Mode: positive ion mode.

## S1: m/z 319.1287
238.0864(23) "C15H12NO2+ (loss of CH7NO3)"
241.0974(74) "C14H13N2O2+ (loss of C2H6O3)"
242.0817(25) "C14H12NO3+ (loss of C2H7NO2)"
255.1134(63) "C15H15N2O2+ (loss of CH2O2 + H2O)"
256.0971(29) "C15H14NO3+ (loss of CH5NO2)"
259.1087(28)
273.1240(51) "C15H17N2O3+ (loss of CH2O2)"
283.1078(100) "C16H15N2O3+ (loss of 2 H2O)"
301.1182(93) "C16H17N2O4+ (loss of H2O)"
319.1287(51) "C16H19N2O5+ (precursor)"
Assignment: [M+H]+ of C16H18N2O5; a weak lead is C=CC1=C(C)C(O)(C=C2NC(=O)C(CCC(=O)O)=C2C)NC1=O or something close to it. Confidence 0.51. Retention time: 6.9 min.
Structure candidates for C16H18N2O5 [M+H]+, most likely first: C=CC1=C(C)C(O)(C=C2NC(=O)C(CCC(=O)O)=C2C)NC1=O 21%; C=CC1=C(C)C(=O)NC1(O)C=C1NC(=O)C(CCC(=O)O)=C1C 10%; C=CC1=C(C)C(=O)NC1=CC1(O)NC(=O)C(CCC(=O)O)=C1C 9%; C=CC1=C(C)C(=CC2(O)NC(=O)C(CCC(=O)O)=C2C)NC1=O 5%; none of these 55%

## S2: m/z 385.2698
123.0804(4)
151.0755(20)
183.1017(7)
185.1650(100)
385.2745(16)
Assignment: Formula candidates: C20H37N2O5+ 0.88. If right, neutral C20H36N2O5, [M+H]+. Under C20H37N2O5+: peaks explained: 185.1650 C10H21N2O+, 183.1017 C10H15O3+, 151.0755 C9H11O2+. Retention time: 7.1 min.

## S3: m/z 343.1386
133.0283(6) "C8H5O2+"
149.0233(40) "C8H5O3+ (loss of C8H18O5)"
193.0495(66) "C10H9O4+ (loss of C6H14O4)"
255.0855(29) "C12H15O6+ (loss of C4H8O2)"
255.1124(11)
257.1285(24)
269.0930(7)
281.1019(100) "C14H17O6+ (loss of C2H6O2)"
297.0865(33)
315.0977(6)
Assignment: Tentative composition C16H23O8+. This ion alone may not settle the call. Confidence 0.79. Retention time: 8.0 min.

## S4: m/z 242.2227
81.0697(27) "C6H9+ (loss of C7H19N3O)"
88.0867(58) "C3H10N3+ (loss of C10H18O)"
95.0852(6) "C7H11+ (loss of C6H17N3O)"
137.1324(8) "C10H17+ (loss of C3H11N3O)"
178.1227(3)
182.0809(5)
196.1690(5) "C12H22NO+ (loss of CH6N2)"
224.1277(8)
224.1634(3)
242.2227(100) "C13H28N3O+ (precursor)"
Assignment: Tentative composition C13H28N3O+. Confidence 0.78. Retention time: 4.3 min.

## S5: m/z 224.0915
196.0603(100) "C9H10NO4+ (loss of C2H4)"
196.0941(4)
206.0811(3)
224.0915(62) "C11H14NO4+ (precursor)"
Assignment: The ion is C11H14NO4+. This scan alone may not settle the call. Confidence 0.97. Retention time: 5.0 min.

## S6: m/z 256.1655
69.0696(17) "C5H9+ (loss of C7H13N3O3)"
70.0649(11) "C4H8N+ (loss of C8H14N2O3)"
114.0547(43) "C5H8NO2+ (loss of C7H14N2O)"
129.0545(9) "C6H9O3+ (loss of C6H13N3)"
156.0764(6) "C6H10N3O2+ (loss of C6H12O)"
188.1028(100) "C7H14N3O3+ (loss of C5H8)"
238.1431(5)
238.1794(4)
241.1203(5)
256.1657(54) "C12H22N3O3+ (precursor)"
Assignment: Tentative composition C12H22N3O3+. Confidence 0.63. Retention time: 4.9 min.

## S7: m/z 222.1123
162.0910(8) "C10H12NO+ (loss of C2H4O2)"
176.0708(2) "C10H10NO2+ (loss of C2H6O)"
176.1066(9) "C11H14NO+ (loss of CH2O2)"
186.0913(2) "C12H12NO+ (loss of 2 H2O)"
194.0823(2)
194.1174(7) "C11H16NO2+ (loss of CO)"
204.0645(2)
204.1016(31) "C12H14NO2+ (loss of H2O)"
204.1367(2)
222.1125(100) "C12H16NO3+ (precursor)"
Assignment: Ion C12H16NO3+, likely [M+H]+ of C12H15NO3; structure open. Confidence 0.81. Retention time: 5.8 min.

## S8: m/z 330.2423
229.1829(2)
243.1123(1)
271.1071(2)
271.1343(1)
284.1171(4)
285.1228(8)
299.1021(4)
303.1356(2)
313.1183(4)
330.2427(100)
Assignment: Tentative composition C21H32NO2+. Retention time: 8.1 min.

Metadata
Source given for the study: environmental samples
Mass spectrometer: Q Exactive
Preparation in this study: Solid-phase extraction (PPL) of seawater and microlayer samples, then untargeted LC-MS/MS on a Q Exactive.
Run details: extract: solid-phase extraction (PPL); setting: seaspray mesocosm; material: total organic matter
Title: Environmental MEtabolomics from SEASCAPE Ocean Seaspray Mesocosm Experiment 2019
